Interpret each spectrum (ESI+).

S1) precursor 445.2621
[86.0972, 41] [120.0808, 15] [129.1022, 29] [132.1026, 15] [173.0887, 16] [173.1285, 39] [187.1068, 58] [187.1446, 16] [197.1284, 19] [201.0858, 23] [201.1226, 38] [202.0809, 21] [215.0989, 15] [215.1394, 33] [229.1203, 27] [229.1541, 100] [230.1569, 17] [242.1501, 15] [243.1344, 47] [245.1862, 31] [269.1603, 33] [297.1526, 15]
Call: Small ions: 173.1285 C8H17N2O2+, 129.1022 C6H13N2O+, 120.0808 C8H10N+. Often a marker: 120.0808 (phenylalanine immonium); isomers are possible. tR 3.2 min.

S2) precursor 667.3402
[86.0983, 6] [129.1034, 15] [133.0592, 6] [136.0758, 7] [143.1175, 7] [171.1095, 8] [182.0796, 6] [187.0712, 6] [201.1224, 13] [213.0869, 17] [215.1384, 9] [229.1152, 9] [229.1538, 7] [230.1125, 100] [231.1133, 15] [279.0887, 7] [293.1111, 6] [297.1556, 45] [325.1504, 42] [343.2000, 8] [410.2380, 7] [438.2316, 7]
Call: Small ions: 143.1175 C7H15N2O+, 136.0758 C8H10NO+. tR 3.2 min.

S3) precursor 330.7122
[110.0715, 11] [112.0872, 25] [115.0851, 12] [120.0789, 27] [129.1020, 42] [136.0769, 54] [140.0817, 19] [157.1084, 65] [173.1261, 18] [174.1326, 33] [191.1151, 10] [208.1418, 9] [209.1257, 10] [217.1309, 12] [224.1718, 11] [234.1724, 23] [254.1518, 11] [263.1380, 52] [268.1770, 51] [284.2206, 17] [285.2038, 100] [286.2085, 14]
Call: Small ions: 129.1020 C6H13N2O+, 110.0715 C5H8N3+. tR 3.2 min.

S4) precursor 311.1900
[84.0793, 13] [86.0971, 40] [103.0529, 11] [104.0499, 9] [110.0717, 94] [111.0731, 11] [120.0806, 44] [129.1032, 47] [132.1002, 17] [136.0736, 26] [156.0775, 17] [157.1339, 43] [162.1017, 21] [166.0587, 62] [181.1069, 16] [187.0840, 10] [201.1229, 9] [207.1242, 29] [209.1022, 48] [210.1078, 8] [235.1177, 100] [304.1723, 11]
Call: Small ions: 162.1017 C9H12N3+, 120.0806 C8H10N+. Often a marker: 120.0806 (phenylalanine immonium); isomers are possible. tR 3.1 min.

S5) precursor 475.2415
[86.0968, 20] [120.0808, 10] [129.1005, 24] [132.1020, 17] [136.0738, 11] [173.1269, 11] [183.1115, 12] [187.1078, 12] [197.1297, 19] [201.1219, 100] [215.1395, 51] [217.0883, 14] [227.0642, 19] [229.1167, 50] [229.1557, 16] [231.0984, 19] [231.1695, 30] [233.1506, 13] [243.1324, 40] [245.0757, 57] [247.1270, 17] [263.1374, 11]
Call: Small ions: 132.1020 C6H14NO2+, 120.0808 C8H10N+, 86.0968 C5H12N+. Often a marker: 86.0968 (leucine or isoleucine immonium); isomers are possible. tR 3.2 min.

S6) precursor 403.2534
[86.0955, 24][C5H12N+] [110.0711, 28][C5H8N3+] [120.0798, 17][C8H10N+] [129.1020, 28][C6H13N2O+] [132.1021, 17][C6H14NO2+] [136.0755, 10][C8H10NO+] [143.1183, 100][C7H15N2O+] [157.0974, 9][C7H13N2O2+] [157.1327, 8][C8H17N2O+] [159.0856, 10] [167.0857, 9][C13H11+] [171.1104, 21] [173.1296, 28] [187.1427, 24][C9H19N2O2+] [197.1284, 13][C10H17N2O2+] [199.1817, 9] [201.1217, 39] [215.1370, 31] [227.1016, 11][C10H15N2O4+] [233.1164, 12] [233.1484, 29][C10H21N2O4+] [243.1336, 9][C11H19N2O4+]
Call: Tentative composition C18H35N4O6+. This spectrum alone may not be enough to confirm it. (p = 0.55). tR 3.2 min.

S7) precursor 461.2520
[86.0964, 53][C5H12N+] [110.0719, 37][C5H8N3+] [120.0795, 36] [129.1005, 54] [132.1017, 28][C6H14NO2+] [136.0759, 37][C8H10NO+] [166.0874, 27] [171.1112, 26] [173.1268, 29] [187.1057, 31] [187.1438, 56][C9H19N2O2+] [197.1258, 35][C8H15N5O+•] [201.1217, 97] [215.1387, 100][C10H19N2O3+] [217.0798, 46] [219.1352, 30][C10H15N6+] [228.1328, 34] [229.1165, 72][C8H15N5O3+•] [233.1481, 46] [243.1363, 44][C14H17N3O+•] [244.0939, 29] [263.1344, 31][C9H19N4O5+]
Call: Tentative composition C19H37N6O5S+. This spectrum alone may not be enough to confirm it. (p = 0.56). tR 3.2 min.

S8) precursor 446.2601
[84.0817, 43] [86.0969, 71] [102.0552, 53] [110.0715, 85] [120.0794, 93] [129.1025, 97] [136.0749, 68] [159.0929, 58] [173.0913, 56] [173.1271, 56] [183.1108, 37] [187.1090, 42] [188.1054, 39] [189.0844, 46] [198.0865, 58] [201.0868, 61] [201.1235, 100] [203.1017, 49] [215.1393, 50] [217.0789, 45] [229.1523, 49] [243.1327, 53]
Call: Small ions: 173.0913 C7H13N2O3+, 129.1025 C6H13N2O+, 102.0552 C4H8NO2+. tR 3.1 min.

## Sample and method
Organism: Homo sapiens
Mass spectrometer: maXis
Method: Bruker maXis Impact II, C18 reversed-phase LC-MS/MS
Extract: ethyl acetate and methanol
Material: sputum
Clinical group: cystic fibrosis
Study: Longitudinal CF Sputum Samples
